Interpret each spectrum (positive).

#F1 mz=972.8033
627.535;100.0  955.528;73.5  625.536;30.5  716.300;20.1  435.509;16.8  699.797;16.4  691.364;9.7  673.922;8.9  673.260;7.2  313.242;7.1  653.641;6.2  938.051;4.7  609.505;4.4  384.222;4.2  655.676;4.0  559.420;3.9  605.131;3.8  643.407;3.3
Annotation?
Ion C63H106NO6+, likely [M+NH4]+ of C63H102O6; structure open. Likely class: Glycerolipids. Elutes at 23.4 min.
Annotated peaks: 627.535: C41H71O4+; 653.641: C42H85O4+; 655.676: C46H87O+

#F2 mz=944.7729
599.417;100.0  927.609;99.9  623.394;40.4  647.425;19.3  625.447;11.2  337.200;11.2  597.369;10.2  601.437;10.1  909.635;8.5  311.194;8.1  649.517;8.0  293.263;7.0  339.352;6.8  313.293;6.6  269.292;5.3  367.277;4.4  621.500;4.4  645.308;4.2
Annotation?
Tentative composition C61H102NO6+. Elutes at 22.4 min.
Annotated peaks: 337.200: C19H29O5+; 625.447: C39H61O6+; 647.425: C41H59O6+; 649.517: C43H69O4+

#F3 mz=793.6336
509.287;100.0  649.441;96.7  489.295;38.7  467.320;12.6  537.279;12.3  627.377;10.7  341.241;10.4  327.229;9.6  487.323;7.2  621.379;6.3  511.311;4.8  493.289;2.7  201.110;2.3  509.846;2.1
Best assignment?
Tentative composition C49H86NaO6+. This ion alone may not settle the call. Some main peaks are unassigned, so the spectrum may be mixed. Elutes at 21.4 min.

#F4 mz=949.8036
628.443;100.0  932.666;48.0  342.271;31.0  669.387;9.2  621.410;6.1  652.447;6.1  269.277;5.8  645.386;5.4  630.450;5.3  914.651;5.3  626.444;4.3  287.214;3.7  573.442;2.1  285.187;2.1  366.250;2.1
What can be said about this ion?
Tentative composition C61H106NO6+. The selected precursor is its M+1 isotope peak. Elutes at 22.3 min.

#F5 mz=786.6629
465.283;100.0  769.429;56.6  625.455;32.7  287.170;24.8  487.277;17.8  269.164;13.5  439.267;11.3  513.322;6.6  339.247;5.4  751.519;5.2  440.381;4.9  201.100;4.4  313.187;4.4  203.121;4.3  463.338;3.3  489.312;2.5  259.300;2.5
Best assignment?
Tentative composition C49H88NO6+. A better scan would help confirm this. Some main peaks are unassigned, so the spectrum may be mixed. Elutes at 20.5 min.

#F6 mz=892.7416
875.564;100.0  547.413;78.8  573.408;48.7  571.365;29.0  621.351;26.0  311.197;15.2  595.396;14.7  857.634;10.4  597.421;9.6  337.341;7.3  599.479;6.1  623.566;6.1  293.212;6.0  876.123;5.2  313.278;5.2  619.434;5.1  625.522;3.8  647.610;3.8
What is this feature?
Tentative composition C57H98NO6+. Some main peaks are unassigned, so the spectrum may be mixed. Elutes at 22.0 min.

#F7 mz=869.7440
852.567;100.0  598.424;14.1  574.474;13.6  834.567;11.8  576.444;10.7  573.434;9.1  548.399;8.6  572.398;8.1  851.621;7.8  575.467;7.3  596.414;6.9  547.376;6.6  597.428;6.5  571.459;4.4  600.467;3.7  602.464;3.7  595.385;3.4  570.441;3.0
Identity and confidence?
Tentative composition C55H98NO6+. The selected precursor is its M+1 isotope peak. Elutes at 22.5 min.

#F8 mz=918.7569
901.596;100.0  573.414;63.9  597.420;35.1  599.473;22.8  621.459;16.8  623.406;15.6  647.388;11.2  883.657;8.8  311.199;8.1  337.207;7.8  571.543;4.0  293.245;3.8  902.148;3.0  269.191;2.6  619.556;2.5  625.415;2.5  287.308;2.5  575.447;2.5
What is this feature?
Tentative composition C59H100NO6+. Some main peaks are unassigned, so the spectrum may be mixed. Elutes at 22.0 min.

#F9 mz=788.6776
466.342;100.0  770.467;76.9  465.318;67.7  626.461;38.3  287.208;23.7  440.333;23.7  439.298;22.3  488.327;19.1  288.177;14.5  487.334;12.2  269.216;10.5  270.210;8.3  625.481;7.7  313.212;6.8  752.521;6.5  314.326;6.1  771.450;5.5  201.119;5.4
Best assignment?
Tentative composition C49H90NO6+. Some main peaks are unassigned, so the spectrum may be mixed. Elutes at 20.8 min.

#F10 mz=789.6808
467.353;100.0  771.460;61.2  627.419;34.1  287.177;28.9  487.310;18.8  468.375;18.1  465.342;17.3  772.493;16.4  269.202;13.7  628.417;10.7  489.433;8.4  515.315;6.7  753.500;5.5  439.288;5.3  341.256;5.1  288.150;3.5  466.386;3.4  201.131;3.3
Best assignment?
Tentative composition C49H90NO6+. The selected precursor is its M+1 isotope peak. Elutes at 21.3 min.

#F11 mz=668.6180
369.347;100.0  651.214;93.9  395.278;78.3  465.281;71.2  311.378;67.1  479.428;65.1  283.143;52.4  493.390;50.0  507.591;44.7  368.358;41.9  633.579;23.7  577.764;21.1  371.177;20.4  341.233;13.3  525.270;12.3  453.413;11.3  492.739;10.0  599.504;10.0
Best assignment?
Tentative composition C41H82NO5+. Some main peaks are unassigned, so the spectrum may be mixed. Elutes at 19.1 min.

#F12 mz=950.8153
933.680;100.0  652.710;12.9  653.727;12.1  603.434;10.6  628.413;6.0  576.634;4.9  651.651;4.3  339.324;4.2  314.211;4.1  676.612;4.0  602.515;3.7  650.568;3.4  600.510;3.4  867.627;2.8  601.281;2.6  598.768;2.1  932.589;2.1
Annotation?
Tentative composition C61H108NO6+. Some main peaks are unassigned, so the spectrum may be mixed. Elutes at 23.5 min.

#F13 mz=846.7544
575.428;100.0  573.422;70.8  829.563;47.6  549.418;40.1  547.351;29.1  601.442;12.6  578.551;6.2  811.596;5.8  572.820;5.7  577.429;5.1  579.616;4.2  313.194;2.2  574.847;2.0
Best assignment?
Tentative composition C53H100NO6+. A better scan would help confirm this. Some main peaks are unassigned, so the spectrum may be mixed. Elutes at 23.7 min.

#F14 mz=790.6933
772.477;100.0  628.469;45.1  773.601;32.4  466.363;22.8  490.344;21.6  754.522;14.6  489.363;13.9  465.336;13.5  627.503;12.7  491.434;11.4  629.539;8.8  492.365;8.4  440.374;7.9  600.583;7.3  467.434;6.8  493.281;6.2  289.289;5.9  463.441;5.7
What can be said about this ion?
Tentative composition C49H92NO6+. A better scan would help confirm this. Some main peaks are unassigned, so the spectrum may be mixed. Elutes at 21.0 min.

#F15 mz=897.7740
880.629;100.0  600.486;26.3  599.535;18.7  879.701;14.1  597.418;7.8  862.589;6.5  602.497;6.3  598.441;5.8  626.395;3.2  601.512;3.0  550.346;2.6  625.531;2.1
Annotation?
Tentative composition C57H102NO6+. The selected precursor is its M+1 isotope peak. Elutes at 23.0 min.

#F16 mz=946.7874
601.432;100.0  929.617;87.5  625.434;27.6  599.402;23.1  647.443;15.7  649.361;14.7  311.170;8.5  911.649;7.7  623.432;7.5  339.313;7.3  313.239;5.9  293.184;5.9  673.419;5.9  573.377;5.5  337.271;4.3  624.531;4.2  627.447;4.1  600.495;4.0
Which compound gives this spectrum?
Tentative composition C61H104NO6+. Some main peaks are unassigned, so the spectrum may be mixed. Elutes at 23.0 min.

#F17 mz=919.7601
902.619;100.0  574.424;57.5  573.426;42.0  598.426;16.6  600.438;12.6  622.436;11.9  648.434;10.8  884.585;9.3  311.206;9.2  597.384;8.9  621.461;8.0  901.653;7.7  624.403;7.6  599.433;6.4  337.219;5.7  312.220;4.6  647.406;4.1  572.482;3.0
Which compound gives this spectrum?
Tentative composition C59H100NO6+. The selected precursor is its M+1 isotope peak. Elutes at 22.1 min.

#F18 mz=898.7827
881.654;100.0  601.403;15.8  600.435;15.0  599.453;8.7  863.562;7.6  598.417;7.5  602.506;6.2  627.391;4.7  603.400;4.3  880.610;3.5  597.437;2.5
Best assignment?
Tentative composition C57H104NO6+. A better scan would help confirm this. Some main peaks are unassigned, so the spectrum may be mixed. Elutes at 23.1 min.

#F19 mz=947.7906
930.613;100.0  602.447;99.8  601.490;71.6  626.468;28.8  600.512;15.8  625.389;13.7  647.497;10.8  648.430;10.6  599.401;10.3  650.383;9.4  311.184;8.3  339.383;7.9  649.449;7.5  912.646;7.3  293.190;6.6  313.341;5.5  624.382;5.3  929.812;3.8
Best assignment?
Tentative composition C61H104NO6+. The selected precursor is its M+1 isotope peak. Elutes at 23.1 min.

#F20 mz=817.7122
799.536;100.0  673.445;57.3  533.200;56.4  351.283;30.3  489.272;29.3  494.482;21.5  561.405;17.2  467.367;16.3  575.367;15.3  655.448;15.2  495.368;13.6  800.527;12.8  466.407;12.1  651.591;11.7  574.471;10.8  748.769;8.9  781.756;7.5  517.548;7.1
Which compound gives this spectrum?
Tentative composition C51H94NO6+. The selected precursor is its M+1 isotope peak. Elutes at 21.4 min.

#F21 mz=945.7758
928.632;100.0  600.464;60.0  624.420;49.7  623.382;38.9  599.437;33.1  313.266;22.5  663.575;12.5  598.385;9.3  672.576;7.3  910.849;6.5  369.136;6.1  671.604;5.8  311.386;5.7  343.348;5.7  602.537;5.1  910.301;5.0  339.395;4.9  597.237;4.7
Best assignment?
Tentative composition C61H102NO6+. The selected precursor is its M+1 isotope peak. Elutes at 22.6 min.

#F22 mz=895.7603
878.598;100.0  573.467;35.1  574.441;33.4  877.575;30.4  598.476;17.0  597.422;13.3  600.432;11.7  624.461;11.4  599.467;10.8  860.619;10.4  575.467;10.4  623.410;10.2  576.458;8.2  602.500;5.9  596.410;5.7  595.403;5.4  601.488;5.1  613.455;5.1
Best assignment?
Tentative composition C57H100NO6+. The selected precursor is its M+1 isotope peak. Elutes at 22.5 min.

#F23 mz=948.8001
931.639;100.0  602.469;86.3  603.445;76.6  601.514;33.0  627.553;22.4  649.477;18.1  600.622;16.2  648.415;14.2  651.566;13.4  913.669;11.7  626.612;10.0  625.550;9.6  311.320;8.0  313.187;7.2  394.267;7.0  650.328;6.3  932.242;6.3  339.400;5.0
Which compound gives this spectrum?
Tentative composition C61H106NO6+. Likely class: Glycerolipids. Elutes at 23.1 min.
Annotated peaks: 339.400: C24H51+; 601.514: C39H69O4+; 625.550: C42H73O3+; 626.612: C39H80NO4+; 649.477: C42H65O5+; 651.566: C44H75O3+

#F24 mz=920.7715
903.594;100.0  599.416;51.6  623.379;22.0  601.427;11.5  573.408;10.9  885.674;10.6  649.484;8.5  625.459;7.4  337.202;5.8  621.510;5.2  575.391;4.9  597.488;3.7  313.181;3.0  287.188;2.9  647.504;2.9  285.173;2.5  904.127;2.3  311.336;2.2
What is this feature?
Tentative composition C59H102NO6+. Some main peaks are unassigned, so the spectrum may be mixed. Elutes at 22.6 min.

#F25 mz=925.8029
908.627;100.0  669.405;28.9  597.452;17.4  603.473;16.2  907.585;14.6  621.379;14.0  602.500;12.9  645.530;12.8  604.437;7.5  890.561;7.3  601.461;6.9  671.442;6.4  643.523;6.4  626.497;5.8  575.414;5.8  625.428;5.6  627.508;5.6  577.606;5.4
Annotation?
Tentative composition C59H106NO6+. The selected precursor is its M+1 isotope peak. Elutes at 23.5 min.

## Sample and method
Organism: Mus musculus
MS platform: LTQ-FT Thermo Scientific
Study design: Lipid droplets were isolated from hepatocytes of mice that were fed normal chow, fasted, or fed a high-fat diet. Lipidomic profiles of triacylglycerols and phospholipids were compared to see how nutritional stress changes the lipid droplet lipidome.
Sample metadata: genotype: wild type; method: TG positive mode LC-MS, LTQ ion trap; treatment: fed high-fat diet; material: hepatocyte lipid droplets
Data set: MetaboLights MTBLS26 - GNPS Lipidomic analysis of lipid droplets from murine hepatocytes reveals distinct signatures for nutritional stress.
